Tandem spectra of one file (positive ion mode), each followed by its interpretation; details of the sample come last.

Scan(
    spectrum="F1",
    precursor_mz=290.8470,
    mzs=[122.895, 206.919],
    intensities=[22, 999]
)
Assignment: Reads as inorganic or metal-containing ion. This scan alone may not settle the call. Retention 11.2 min. Energy setting: 35.

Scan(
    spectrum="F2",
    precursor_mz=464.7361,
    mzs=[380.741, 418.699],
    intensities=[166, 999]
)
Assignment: Reads as inorganic or metal-containing ion. This scan alone may not settle the call. Retention 11.4 min. Energy setting: 35.

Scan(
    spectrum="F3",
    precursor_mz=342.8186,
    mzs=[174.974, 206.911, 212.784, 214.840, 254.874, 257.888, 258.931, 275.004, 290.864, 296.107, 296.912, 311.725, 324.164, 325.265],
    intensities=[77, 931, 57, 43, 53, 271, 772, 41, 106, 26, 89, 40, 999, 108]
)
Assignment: Reads as inorganic or metal-containing ion. Retention 11.4 min. Energy setting: 35.

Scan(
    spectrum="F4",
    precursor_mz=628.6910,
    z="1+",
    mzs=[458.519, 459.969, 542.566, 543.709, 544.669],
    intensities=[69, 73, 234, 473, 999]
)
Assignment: Reads as inorganic or metal-containing ion. Retention 11.5 min. Energy setting: 35.

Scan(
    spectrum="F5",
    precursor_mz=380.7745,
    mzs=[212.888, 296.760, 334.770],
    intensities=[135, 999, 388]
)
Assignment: Reads as inorganic or metal-containing ion. Retention 11.4 min. Energy setting: 35.

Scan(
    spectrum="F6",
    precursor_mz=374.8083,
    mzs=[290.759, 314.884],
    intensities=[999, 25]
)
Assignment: Reads as inorganic or metal-containing ion. Retention 11.2 min. Energy setting: 35.

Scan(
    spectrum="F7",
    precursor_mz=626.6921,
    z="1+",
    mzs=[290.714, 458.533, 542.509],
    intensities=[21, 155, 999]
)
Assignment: Reads as inorganic or metal-containing ion. Retention 11.2 min. Energy setting: 35.

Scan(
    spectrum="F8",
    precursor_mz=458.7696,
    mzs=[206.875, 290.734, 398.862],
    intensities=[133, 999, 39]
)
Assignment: Reads as inorganic or metal-containing ion. This scan alone may not settle the call. Retention 11.2 min. Energy setting: 35.

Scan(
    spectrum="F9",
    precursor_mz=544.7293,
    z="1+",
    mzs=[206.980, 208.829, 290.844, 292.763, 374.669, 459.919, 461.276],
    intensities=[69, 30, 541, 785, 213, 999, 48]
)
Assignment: Reads as inorganic or metal-containing ion. Retention 11.5 min. Energy setting: 35.

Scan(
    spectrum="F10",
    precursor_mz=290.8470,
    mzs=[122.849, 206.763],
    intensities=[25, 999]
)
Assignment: Reads as inorganic or metal-containing ion. This scan alone may not settle the call. Retention 11.1 min. Energy setting: 35.

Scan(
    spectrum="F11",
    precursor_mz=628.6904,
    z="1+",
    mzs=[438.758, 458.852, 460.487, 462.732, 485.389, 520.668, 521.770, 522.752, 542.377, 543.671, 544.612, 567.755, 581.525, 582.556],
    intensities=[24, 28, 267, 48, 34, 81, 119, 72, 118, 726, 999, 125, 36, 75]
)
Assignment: Reads as inorganic or metal-containing ion. Retention 11.1 min. Energy setting: 35.

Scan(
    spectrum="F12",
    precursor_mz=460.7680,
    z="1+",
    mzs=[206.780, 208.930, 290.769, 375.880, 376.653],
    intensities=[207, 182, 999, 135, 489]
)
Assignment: Reads as inorganic or metal-containing ion. Retention 11.6 min. Energy setting: 35.

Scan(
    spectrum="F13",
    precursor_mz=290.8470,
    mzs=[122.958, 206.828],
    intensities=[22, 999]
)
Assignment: Reads as inorganic or metal-containing ion. This scan alone may not settle the call. Retention 11.2 min. Energy setting: 35.

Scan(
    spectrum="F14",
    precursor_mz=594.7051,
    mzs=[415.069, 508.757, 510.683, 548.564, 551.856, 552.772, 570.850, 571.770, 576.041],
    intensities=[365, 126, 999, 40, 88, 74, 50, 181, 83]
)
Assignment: Reads as inorganic or metal-containing ion. Retention 11.3 min. Energy setting: 35.

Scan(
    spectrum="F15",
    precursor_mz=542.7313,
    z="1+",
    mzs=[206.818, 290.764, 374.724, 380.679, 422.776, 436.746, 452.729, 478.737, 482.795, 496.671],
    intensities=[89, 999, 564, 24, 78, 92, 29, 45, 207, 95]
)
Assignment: Reads as inorganic or metal-containing ion. Retention 11.2 min. Energy setting: 35.

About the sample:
Listed for the study as a whole: Petroselinum crispum, blank sample
Mass spectrometer: LTQ-FT (Thermo Fisher Scientific)
Sample: organism: Petroselinum crispum; tissue: shoot; cultivar: Paramount; treatment: cultivation shelf grown
Dataset: LC-MS analysis of parsley
